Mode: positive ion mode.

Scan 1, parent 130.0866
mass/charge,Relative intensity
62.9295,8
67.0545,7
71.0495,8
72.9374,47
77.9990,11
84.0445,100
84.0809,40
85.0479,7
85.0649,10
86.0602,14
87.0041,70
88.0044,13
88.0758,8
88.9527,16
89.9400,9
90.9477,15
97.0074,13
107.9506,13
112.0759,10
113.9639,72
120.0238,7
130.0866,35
C6H12NO2+; most likely C6H11NO2 as [M+H]+. No structure assigned. Retention time: 0.9 min.

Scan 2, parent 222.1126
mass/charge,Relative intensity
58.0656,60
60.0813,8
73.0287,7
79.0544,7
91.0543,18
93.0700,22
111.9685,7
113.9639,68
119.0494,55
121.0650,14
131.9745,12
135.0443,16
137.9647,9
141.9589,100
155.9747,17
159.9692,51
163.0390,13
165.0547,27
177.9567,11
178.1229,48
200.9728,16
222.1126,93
Best ion formula, uncertain: C12H16NO3+. Retention time: 0.9 min.

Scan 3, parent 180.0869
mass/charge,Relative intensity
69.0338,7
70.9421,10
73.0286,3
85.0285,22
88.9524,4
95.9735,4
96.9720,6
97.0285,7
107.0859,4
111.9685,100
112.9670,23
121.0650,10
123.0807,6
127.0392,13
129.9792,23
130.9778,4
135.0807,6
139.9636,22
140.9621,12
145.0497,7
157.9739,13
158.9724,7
C6H14NO5+; most likely C6H10O5 as [M+NH4]+. No structure assigned. Much of the strong signal is not assigned to this ion. Retention time: 0.9 min.

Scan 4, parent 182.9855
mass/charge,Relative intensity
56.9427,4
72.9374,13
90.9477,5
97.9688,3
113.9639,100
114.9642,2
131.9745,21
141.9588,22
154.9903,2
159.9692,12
Reads as inorganic or metal-containing ion. (p = 0.80). Retention time: 0.9 min.

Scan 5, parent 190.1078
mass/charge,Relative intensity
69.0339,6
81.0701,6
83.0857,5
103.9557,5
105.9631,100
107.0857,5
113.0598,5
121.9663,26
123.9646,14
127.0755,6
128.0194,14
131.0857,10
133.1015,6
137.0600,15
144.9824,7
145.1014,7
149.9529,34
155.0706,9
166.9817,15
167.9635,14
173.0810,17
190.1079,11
Best ion formula, uncertain: C8H16NO4+. Much of the strong signal is not assigned to this ion. Retention time: 0.9 min.

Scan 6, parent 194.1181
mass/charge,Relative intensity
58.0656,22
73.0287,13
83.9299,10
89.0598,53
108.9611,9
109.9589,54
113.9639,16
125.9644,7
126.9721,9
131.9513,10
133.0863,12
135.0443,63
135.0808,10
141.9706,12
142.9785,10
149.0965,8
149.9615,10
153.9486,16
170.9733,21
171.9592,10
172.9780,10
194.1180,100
Best ion formula, uncertain: C11H16NO2+. Retention time: 0.9 min.

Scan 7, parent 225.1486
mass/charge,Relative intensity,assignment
58.0656,30,
60.0812,24,
79.0545,35,C6H7+ loss of C7H14O3
90.9767,32,
91.0543,21,C7H7+ loss of C6H14O3
93.0699,76,C7H9+ loss of C6H12O3
99.0442,28,C5H7O2+ loss of C8H14O
107.0857,24,C8H11+ loss of C5H10O3
109.0651,22,C7H9O+ loss of C6H12O2
113.9639,33,
121.0651,68,C8H9O+ loss of C5H12O2
121.1012,23,C9H13+ loss of C4H8O3
123.0805,27,C8H11O+ loss of C5H10O2
141.9588,32,
149.0963,29,C10H13O+ loss of C3H8O2
155.0703,23,C8H11O3+ loss of C5H10
161.9695,26,
165.0547,100,
167.0702,37,C9H11O3+ loss of C4H10
167.1068,22,C10H15O2+ loss of C3H6O
181.0497,26,
207.1384,35,C13H19O2+ loss of H2O
The ion is C13H21O3+. (p = 0.94). Retention time: 0.9 min.

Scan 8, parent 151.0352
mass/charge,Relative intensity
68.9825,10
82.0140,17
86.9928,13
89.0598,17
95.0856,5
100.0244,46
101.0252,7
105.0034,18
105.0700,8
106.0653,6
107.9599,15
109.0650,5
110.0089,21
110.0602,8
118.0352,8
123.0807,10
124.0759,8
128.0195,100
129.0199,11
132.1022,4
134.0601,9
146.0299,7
Reads as magnesium adduct ion (MgC5H7N2O2+). (p = 0.79). Retention time: 0.9 min.

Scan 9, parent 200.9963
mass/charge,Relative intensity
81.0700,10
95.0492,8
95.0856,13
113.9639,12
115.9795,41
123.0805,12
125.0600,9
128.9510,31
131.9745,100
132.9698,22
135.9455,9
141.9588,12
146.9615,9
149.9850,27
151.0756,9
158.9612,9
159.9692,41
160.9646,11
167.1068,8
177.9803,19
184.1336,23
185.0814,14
Reads as inorganic or metal-containing ion. (p = 0.80). Retention time: 0.9 min.

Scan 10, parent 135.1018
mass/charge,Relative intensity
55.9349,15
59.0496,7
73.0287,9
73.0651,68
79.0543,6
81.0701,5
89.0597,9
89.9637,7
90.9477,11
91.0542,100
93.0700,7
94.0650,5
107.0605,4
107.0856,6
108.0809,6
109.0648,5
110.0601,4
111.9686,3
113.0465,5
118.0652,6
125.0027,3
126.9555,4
C6H15O3+; most likely C6H14O3 as [M+H]+. No structure assigned. Retention time: 1.0 min.

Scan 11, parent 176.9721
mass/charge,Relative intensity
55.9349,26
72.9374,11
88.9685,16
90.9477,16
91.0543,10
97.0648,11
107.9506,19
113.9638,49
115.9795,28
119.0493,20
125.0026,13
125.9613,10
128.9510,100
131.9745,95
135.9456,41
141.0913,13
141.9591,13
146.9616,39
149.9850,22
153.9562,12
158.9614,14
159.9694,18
Reads as inorganic or metal-containing ion. (p = 0.80). Retention time: 1.0 min.

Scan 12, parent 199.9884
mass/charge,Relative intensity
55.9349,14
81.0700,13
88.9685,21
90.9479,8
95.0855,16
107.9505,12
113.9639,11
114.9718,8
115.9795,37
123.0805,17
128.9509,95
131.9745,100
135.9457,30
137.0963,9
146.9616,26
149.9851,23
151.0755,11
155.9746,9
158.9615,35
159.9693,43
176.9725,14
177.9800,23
Reads as inorganic or metal-containing ion. (p = 0.80). Retention time: 1.0 min.

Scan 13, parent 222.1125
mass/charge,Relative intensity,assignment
58.0656,62,C3H8N+ loss of C9H8O3
72.9374,8,
79.0545,12,C6H7+ loss of C6H9NO3
91.0542,17,C7H7+ loss of C5H9NO3
93.0699,23,C7H9+ loss of C5H7NO3
113.9638,100,
119.0493,60,C8H7O+ loss of C4H9NO2
121.0649,18,C8H9O+ loss of C4H7NO2
131.9745,15,
135.0444,15,C8H7O2+ loss of C4H9NO
137.9643,9,
141.9588,85,
155.9747,19,
156.9825,8,
159.9692,43,
163.0390,17,C9H7O3+ loss of C3H9N
165.0547,34,C9H9O3+ loss of C3H7N
177.9566,11,
178.1228,51,C11H16NO+ loss of CO2
179.1263,8,
200.9727,17,
222.1125,96,precursor
Best ion formula, uncertain: C12H16NO3+. (p = 0.85). Retention time: 1.0 min.

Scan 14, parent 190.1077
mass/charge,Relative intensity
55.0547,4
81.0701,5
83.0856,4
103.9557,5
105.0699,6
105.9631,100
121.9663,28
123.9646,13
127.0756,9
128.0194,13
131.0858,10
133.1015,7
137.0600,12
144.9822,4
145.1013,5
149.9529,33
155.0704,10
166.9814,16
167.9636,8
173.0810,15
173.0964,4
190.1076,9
Best ion formula, uncertain: C8H16NO4+. Much of the strong signal is not assigned to this ion. Retention time: 1.1 min.

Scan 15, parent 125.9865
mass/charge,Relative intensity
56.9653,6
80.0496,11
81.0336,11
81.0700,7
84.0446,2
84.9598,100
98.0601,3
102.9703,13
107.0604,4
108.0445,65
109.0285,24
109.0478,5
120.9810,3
Reads as calcium adduct ion (CaC3H4NO2+). (p = 0.65). Retention time: 1.1 min.

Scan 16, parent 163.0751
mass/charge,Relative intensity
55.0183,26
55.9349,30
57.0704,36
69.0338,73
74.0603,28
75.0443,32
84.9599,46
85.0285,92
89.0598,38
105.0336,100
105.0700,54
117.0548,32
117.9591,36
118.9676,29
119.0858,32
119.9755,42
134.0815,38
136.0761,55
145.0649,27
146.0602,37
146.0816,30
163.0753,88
Precursor loses H2O to 145.0649, CO2 to 119.0858, C6H6 to 85.0285. Fragments with one fitting formula: 119.0858 C9H11+, 105.0700 C8H9+, 85.0285 C4H5O2+, 75.0443 C3H7O2+, 69.0338 C4H5O+, 57.0704 C4H9+, 55.0183 C3H3O+. Retention time: 1.1 min.

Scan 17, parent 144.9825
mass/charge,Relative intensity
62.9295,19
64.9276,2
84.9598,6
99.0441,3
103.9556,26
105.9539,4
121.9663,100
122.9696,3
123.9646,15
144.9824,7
Reads as inorganic or metal-containing ion. (p = 0.80). Retention time: 1.1 min.

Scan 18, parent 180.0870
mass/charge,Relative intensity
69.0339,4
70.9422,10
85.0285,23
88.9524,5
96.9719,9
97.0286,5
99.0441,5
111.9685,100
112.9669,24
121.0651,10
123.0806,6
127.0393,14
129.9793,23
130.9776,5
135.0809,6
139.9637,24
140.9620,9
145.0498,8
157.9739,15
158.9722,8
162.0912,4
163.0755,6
C6H14NO5+; most likely C6H10O5 as [M+NH4]+. No structure assigned. Much of the strong signal is not assigned to this ion. Retention time: 1.1 min.

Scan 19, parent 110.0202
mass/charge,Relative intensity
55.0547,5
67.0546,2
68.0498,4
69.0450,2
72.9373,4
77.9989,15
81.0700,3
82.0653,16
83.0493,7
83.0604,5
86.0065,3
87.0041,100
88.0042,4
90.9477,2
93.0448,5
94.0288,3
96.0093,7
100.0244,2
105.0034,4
Reads as magnesium adduct ion (MgC2H4N3O+). This scan alone may not settle the call. (p = 0.89). Retention time: 1.2 min.

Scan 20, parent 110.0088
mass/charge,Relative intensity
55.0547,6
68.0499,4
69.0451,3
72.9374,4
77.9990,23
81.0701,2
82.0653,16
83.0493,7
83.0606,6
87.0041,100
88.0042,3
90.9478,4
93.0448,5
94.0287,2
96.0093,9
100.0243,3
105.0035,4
Reads as magnesium adduct ion (MgC3H4NO2+). (p = 0.74). Retention time: 1.2 min.

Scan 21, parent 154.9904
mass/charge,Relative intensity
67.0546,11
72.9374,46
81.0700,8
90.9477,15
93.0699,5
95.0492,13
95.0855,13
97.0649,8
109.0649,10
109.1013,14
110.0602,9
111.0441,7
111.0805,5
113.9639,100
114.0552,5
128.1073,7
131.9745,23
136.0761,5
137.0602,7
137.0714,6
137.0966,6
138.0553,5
Reads as iron adduct ion (FeC4H7N2O+). (p = 0.96). Retention time: 1.2 min.

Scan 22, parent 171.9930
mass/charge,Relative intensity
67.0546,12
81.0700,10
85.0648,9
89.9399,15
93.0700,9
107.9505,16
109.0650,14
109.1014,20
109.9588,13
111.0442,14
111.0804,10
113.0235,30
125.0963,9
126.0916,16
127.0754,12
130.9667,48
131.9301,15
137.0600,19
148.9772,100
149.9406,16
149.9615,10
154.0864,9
Reads as inorganic or metal-containing ion. This scan alone may not settle the call. (p = 0.78). Retention time: 1.2 min.

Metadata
Acquired on: Q Exactive
Study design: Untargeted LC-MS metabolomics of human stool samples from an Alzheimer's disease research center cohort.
Sample: run type: blank
Study: U19 Stanford ADRC Samples
